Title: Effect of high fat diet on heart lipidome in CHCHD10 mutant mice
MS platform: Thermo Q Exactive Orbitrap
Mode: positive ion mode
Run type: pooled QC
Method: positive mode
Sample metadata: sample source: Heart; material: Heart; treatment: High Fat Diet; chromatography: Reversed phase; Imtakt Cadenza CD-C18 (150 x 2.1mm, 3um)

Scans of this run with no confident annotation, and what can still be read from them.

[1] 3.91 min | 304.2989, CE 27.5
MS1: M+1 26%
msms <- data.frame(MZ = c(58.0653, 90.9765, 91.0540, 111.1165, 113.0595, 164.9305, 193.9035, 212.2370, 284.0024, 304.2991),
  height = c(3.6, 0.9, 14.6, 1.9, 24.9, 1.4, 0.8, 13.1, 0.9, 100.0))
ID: Benzododecinium, CCCCCCCCCCCC[N+](C)(C)Cc1ccccc1 or a close isomer (C21H38N, [M]+). Likely class: Benzene and substituted derivatives. Confidence 0.96.
Candidates for C21H38N [M]+, with the chance of each: Benzododecinium, CCCCCCCCCCCC[N+](C)(C)Cc1ccccc1 96%; something else 4%
Annotated peaks: 58.0653 C3H8N+; 91.0540 C7H7+; 111.1165 C8H15+; 212.2370 C14H30N+; 304.2991 C21H38N+ precursor

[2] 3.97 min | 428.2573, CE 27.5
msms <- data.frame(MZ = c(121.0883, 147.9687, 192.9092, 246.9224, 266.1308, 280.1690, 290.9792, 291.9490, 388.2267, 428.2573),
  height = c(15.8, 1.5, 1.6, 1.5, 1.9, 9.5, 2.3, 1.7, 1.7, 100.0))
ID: Ion formula probably C29H34NO2+. Confidence 0.62.
Candidates for C29H34NO2 [M]+, with the chance of each: Umeclidinium, OC(c1ccccc1)(c1ccccc1)C12CC[N+](CCOCc3ccccc3)(CC1)CC2 12%; something else 88%
Annotated peaks: 121.0883 C8H11N+•; 280.1690 C19H22NO+; 388.2267 C26H30NO2+; 428.2573 C29H34NO2+ precursor

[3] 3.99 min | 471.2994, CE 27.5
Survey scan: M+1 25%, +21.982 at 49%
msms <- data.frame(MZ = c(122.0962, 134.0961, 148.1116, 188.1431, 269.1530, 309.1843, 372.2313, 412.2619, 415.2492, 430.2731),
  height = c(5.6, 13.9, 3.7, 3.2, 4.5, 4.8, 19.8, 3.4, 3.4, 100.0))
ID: Ion formula probably C31H39N2O2+. Likely class: Steroids and steroid derivatives. Confidence 0.70.
Annotated peaks: 122.0962 C8H12N+; 134.0961 C9H12N+; 269.1530 C18H21O2+; 309.1843 C21H25O2+; 372.2313 C26H30NO+; 430.2731 C29H36NO2+

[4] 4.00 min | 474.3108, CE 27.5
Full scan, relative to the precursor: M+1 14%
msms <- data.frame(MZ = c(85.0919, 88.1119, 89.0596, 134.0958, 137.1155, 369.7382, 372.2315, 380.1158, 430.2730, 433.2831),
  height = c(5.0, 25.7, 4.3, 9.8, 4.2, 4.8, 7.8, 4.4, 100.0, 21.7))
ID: Tentative formulas, best first: C30H40N3O2+, score 0.67. The first would be C30H39N3O2 as [M+H]+. If C30H40N3O2+: assigned ions: 433.2831 C28H37N2O2+, 430.2730 C29H36NO2+, 372.2315 C26H30NO+, 134.0958 C9H12N+, 88.1119 C5H14N+.

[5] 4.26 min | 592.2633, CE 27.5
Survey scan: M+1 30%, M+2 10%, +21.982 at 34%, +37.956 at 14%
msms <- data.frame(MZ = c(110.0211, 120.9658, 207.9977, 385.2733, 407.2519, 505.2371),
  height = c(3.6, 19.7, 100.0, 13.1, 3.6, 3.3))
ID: A weak lead: LPS 22:6, C28H44NO9P, [M+Na]+. Confidence 0.51.
Annotated peaks: 207.9977 C3H8NNaO6P+; 385.2733 C25H37O3+

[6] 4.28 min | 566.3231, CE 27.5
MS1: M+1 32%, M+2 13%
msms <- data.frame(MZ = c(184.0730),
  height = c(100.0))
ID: Tentative formulas, best first: C30H49NO7P+, score 0.87. The first would be C30H48NO7P as [M+H]+.

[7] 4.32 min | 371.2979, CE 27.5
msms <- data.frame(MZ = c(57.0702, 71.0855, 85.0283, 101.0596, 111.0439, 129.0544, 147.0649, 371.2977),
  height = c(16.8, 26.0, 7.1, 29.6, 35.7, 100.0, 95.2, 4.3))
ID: A weak lead: CAR 14:1, C21H40NO4, [M]+. The selected precursor is its M+1 isotope peak. Confidence 0.57. The spectrum may be mixed.

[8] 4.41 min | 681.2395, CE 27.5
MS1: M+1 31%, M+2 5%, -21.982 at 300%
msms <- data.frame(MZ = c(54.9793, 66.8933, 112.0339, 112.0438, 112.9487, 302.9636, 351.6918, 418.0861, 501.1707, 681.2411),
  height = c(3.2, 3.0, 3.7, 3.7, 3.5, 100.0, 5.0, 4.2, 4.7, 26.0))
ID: The ion is C29H48KNaO12P+. Another ion of the same compound would help confirm this.
